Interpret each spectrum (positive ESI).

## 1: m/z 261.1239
strong (>30%): 107.0484 [C7H7O+] 136.0752 [C8H10NO+] 261.1221 [C14H17N2O3+ (precursor)]
medium (5-30%): 98.0598 [C5H8NO+] 119.0495 [C8H7O+] 122.0668 137.0764 146.0595 [C9H8NO+] 147.0443 [C9H7O2+] 153.0645 [C7H9N2O2+] 154.0746 155.0788 219.1100 233.1248
Assignment: Tentatively cyclo(tyrosyl-prolyl), O=C1NC(Cc2ccc(O)cc2)C(=O)N2CCCC12 or a related isomer (C14H16N2O3, [M+H]+). Likely class: Carboxylic acids and derivatives. (p = 0.56). tR 111 s.
Chance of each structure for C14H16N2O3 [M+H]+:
- cyclo(tyrosyl-prolyl), O=C1NC(Cc2ccc(O)cc2)C(=O)N2CCCC12, p=0.56
- not listed, p=0.44

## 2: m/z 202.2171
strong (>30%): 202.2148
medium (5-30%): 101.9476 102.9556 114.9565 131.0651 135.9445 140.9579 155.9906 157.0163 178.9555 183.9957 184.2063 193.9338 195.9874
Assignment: Best ion formula, uncertain: C12H28NO+. tR 356 s.

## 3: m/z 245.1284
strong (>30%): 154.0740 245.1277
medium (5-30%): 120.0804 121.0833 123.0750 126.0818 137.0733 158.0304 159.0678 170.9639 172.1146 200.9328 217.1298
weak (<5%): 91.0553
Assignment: Composition C14H17N2O2+; not identified further. tR 224 s.

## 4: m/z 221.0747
strong (>30%): 150.0354 177.0469 [C9H9N2S+ (C2H4O lost)] 221.0731 [C11H13N2OS+ (precursor)]
medium (5-30%): 101.9544 109.0105 [C6H5S+] 124.0173 136.0219 [C7H6NS+ from *c1nc2ccccc2s1] 149.0273 170.9691 175.0321 [C9H7N2S+ (C2H6O lost)] 176.0378 179.0455 206.0684 209.0589
Assignment: Likely 2-(4-Morpholinyl)benzothiazole, c1ccc2sc(N3CCOCC3)nc2c1 (C11H12N2OS, [M+H]+). Likely class: Benzothiazoles. (p = 0.80). tR 312 s.
Chance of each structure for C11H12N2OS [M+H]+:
- 2-(4-Morpholinyl)benzothiazole, c1ccc2sc(N3CCOCC3)nc2c1, p=0.80
- not listed, p=0.20

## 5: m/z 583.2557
strong (>30%): 297.1221 [C17H17N2O3+] 298.1320 [C20H16N3+] 583.2520 [C33H35N4O6+ (precursor)]
medium (5-30%): 214.1105 225.1027 253.1304 [C13H19NO4+•] 271.1074 [C15H15N2O3+] 279.1105 [C17H15N2O2+] 296.2501 299.1392 [C17H19N2O3+] 300.1476 [C20H18N3+] 356.9016 451.2232 509.2152 [C30H29N4O4+ (C3H6O2 lost)]
Assignment: Best ion formula, uncertain: C33H35N4O6+. (p = 0.59). tR 423 s.

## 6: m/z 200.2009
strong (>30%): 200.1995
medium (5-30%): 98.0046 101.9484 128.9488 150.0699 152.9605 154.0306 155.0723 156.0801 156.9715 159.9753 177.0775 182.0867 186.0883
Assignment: Best ion formula, uncertain: C12H26NO+. Much of the strong signal is not assigned to this ion. tR 517 s.

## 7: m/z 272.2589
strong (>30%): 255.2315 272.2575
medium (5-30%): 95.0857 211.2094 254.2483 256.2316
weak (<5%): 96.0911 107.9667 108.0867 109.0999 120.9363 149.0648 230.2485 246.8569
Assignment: Composition C16H34NO2+; not identified further. tR 566 s.

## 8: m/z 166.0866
strong (>30%): 120.0802 [C8H10N+ (CH2O2 lost)]
medium (5-30%): 102.0448 103.0535 [C8H7+ (CH5NO2 lost)] 104.0557 118.0674 119.0710 121.0843 122.0790 123.0904 125.9834 135.1057 154.0576 164.1452 166.0848 [C9H12NO2+ (precursor)]
Assignment: Likely formula C9H11NO2 ([M+H]+, ion C9H12NO2+). (p = 0.82). tR 40 s.

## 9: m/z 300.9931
strong (>30%): 165.9777 [C7H4NS2+] 300.9909 [C14H9N2S3+ (precursor)]
medium (5-30%): 166.9822 167.9725
weak (<5%): 95.9663 108.0017 122.0073 130.0396 135.0125 169.1033 183.9860 254.1073 267.0045 269.0191 [C14H9N2S2+ (S lost)]
Assignment: Best ion formula, uncertain: C14H9N2S3+. (p = 0.57). tR 585 s.
Chance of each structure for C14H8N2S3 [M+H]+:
- 2-(1,3-benzothiazol-2-ylsulfanyl)-1,3-benzothiazole, c1ccc2sc(Sc3nc4ccccc4s3)nc2c1, p=0.13
- not listed, p=0.87

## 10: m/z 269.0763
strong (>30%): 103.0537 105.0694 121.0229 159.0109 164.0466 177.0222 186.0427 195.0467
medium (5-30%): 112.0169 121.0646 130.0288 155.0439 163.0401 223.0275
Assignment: Reads as calcium adduct ion (CaC11H19NO2S+). (p = 0.57). tR 187 s.

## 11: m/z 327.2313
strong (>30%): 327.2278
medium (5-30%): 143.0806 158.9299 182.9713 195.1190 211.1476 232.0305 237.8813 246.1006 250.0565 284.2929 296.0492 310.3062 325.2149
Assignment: Best ion formula, uncertain: C20H32NaO2+. This ion alone may not settle the call. tR 590 s.

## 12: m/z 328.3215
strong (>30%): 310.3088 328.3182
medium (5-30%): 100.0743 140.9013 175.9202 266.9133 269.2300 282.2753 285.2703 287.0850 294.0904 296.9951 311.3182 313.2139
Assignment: Best ion formula, uncertain: C20H42NO2+. tR 561 s.

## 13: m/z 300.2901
strong (>30%): 282.2782 [C18H36NO+ (H2O lost)] 283.2812 300.2889 [C18H38NO2+ (precursor)]
medium (5-30%): 100.0755 [C5H10NO+] 227.0765 256.0048 277.8934
weak (<5%): 115.9656 125.1303 133.0572 155.9508 240.2693 256.0653 287.7598
Assignment: Tentatively the lipid SPB 18:1;O2 (C18H37NO2, [M+H]+). (p = 0.56). tR 499 s.

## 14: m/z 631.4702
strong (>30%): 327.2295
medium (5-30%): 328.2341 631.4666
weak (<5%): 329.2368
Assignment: Best ion formula, uncertain: C40H64NaO4+. This scan alone may not settle the call. (p = 0.69). tR 601 s.

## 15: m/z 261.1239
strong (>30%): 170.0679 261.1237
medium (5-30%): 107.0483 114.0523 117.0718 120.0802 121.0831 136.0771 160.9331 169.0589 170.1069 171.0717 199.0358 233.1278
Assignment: Best ion formula, uncertain: C14H17N2O3+. tR 180 s.

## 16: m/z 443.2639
strong (>30%): 233.1251 [C11H18N2NaO2+]
medium (5-30%): 210.0096 212.9355 234.1288 251.1371 [C13H19N2O3+] 303.1266 441.2925
weak (<5%): 184.1225 211.1458 235.1314 260.0774 313.0340 331.2094 [C16H28N4NaO2+] 344.1859 [C20H26NO4+ (C2H10N3Na lost)]
Assignment: Best ion formula, uncertain: C22H36N4NaO4+. This scan alone may not settle the call. (p = 0.88). tR 200 s.

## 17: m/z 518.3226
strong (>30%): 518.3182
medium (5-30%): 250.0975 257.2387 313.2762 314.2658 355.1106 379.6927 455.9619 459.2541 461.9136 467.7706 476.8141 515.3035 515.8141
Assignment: Composition C24H50NNaO7P+; not identified further. This ion alone may not settle the call. tR 538 s.

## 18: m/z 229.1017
strong (>30%): 181.0962 [C9H13N2O2+ (CH4S lost)]
medium (5-30%): 119.0178 125.0714 [C6H9N2O+] 126.0737 139.9813 153.1010 [C8H13N2O+ (C2H4OS lost)] 157.1035 [C9H17S+ (CN2O2 lost)] 167.9793 182.1037 [C9H14N2O2+•] 186.9580 188.9716 204.1474 206.9608 227.0643
Assignment: Best ion formula, uncertain: C10H17N2O2S+. (p = 0.57). tR 157 s.
Chance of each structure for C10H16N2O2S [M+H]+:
- cyclo(methionylpropyl), CSCCC1NC(=O)C2CCCN2C1=O, p=0.45
- not listed, p=0.55

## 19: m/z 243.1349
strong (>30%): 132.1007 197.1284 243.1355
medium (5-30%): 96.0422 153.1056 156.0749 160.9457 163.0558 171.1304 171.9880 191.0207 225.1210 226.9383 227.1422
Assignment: Likely formula C11H18N2O4 ([M+H]+, ion C11H19N2O4+). tR 173 s.

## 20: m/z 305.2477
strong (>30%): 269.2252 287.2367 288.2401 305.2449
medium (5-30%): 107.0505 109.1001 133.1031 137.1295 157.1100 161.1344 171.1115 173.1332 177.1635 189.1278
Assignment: Composition C20H33O2+; not identified further. tR 601 s.

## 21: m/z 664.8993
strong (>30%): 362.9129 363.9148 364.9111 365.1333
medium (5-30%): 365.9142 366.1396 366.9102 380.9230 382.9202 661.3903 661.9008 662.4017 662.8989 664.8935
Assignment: Likely inorganic or metal-containing ion. (p = 0.80). tR 586 s.

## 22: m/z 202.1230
strong (>30%): 174.0908 [C11H12NO+ (C2H4 lost)] 202.1224 [C13H16NO+ (precursor)]
medium (5-30%): 140.9592 144.0845 145.0879 151.1249 158.9664 159.0667 [C10H9NO+•] 160.9433 171.0654 173.0842 175.0953 179.0194 200.0909
Assignment: Likely formula C13H15NO ([M+H]+, ion C13H16NO+). (p = 0.72). tR 230 s.
Chance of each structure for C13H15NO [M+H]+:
- 6-ethoxy-2,4-dimethylquinoline, CCOc1ccc2nc(C)cc(C)c2c1, p=0.18
- not listed, p=0.82

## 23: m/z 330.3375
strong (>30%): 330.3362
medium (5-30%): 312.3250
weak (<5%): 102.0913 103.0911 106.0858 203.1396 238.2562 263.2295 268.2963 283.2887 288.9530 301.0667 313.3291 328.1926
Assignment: Best ion formula, uncertain: C20H44NO2+. tR 545 s.

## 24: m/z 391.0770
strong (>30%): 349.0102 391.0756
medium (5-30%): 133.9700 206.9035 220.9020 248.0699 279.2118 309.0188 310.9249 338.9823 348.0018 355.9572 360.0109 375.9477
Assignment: Likely inorganic or metal-containing ion. (p = 0.65). tR 334 s.

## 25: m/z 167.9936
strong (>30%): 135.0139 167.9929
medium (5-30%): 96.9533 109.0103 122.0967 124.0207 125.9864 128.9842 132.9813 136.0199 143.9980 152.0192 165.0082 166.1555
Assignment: Likely 2-Mercaptobenzothiazole, Sc1nc2ccccc2s1 (C7H5NS2, [M+H]+). tR 300 s.

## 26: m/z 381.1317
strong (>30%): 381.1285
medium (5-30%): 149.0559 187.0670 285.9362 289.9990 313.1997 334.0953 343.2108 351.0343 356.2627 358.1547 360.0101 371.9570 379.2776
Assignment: Best ion formula, uncertain: C20H22NaO6+. tR 506 s.

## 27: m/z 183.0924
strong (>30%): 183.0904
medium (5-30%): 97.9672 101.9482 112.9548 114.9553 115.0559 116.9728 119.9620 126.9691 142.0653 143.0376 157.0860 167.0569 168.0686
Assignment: Best ion formula, uncertain: C12H11N2+. This scan alone may not settle the call. tR 204 s.

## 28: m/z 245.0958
strong (>30%): 156.9799 181.0961 [C9H13N2O2+ (CH4OS lost)]
medium (5-30%): 110.0193 114.0552 [C5H8NO2+] 125.0682 127.0341 153.1013 [C8H13N2O+ (C2H4O2S lost)] 161.0013 [C4H5N2O3S+ (C6H12 lost)] 174.9861 182.0981 188.0916 193.0025 227.0835 [C10H15N2O2S+ (H2O lost)] 245.0982
Assignment: Likely formula C10H16N2O3S ([M+H]+, ion C10H17N2O3S+). This scan alone may not settle the call. (p = 0.77). tR 39 s.
Chance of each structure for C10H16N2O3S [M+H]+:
- Cyclo(L-Pro-OMet), C[S+]([O-])CCC1NC(=O)C2CCCN2C1=O, p=0.44
- not listed, p=0.56

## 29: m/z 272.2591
strong (>30%): 254.2480 [C16H32NO+ (H2O lost)] 272.2571 [C16H34NO2+ (precursor)]
medium (5-30%): 100.0768 255.2508
Assignment: Likely formula C16H33NO2 ([M+H]+, ion C16H34NO2+). This scan alone may not settle the call. (p = 0.86). tR 436 s.

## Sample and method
Organism or sample type: Actinomyces naeslundii
Mass spectrometer: maXis
Material: bacterial culture extract
Time: 72 h
Medium: SHI medium
Dataset: Actinomyces naeslundi oral isolate
